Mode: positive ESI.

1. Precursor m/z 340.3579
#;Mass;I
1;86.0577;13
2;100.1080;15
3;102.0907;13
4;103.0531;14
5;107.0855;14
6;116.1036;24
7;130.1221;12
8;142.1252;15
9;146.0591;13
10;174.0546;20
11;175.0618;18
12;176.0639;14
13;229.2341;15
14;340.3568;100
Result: Tentative composition C22H46NO+. A better scan would help confirm this. Much of the strong signal is not assigned to this ion. Retention time: 10.7 min.

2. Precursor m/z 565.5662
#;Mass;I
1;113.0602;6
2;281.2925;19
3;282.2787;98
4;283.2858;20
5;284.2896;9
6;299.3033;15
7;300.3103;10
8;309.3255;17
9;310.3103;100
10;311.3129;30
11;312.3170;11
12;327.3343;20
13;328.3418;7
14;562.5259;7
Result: Likely N-[2-(hexadecanoylamino)ethyl]octadecanamide, CCCCCCCCCCCCCCCCCC(=O)NCCNC(=O)CCCCCCCCCCCCCCC or a close isomer (C36H72N2O2, [M+H]+). Confidence 0.70. Retention time: 10.7 min.
Peak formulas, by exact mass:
- 113.0602: C6H9O2+
- 282.2787: C18H36NO+
- 299.3033: C18H39N2O+
- 309.3255: C20H41N2+
- 310.3103: C20H40NO+
- 327.3343: C20H43N2O+
Candidates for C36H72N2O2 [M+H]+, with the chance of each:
- N-[2-(hexadecanoylamino)ethyl]octadecanamide, CCCCCCCCCCCCCCCCCC(=O)NCCNC(=O)CCCCCCCCCCCCCCC: 0.70
- not listed: 0.30

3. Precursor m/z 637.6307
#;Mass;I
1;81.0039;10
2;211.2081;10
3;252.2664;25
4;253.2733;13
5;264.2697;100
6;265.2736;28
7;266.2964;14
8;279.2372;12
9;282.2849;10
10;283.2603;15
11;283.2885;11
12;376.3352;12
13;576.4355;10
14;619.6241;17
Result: Tentative composition C41H82NO3+. The selected precursor is its M+1 isotope peak. Retention time: 10.8 min.

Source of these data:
Source given for the study: Homo sapiens
Instrument: maXis
Preparation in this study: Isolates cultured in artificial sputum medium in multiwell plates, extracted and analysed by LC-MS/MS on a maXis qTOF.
Material: culture
Medium: artificial sputum medium
Title: CF Strains ASM Media
Keywords: Cystic Fibrosis, isolates, pathogen
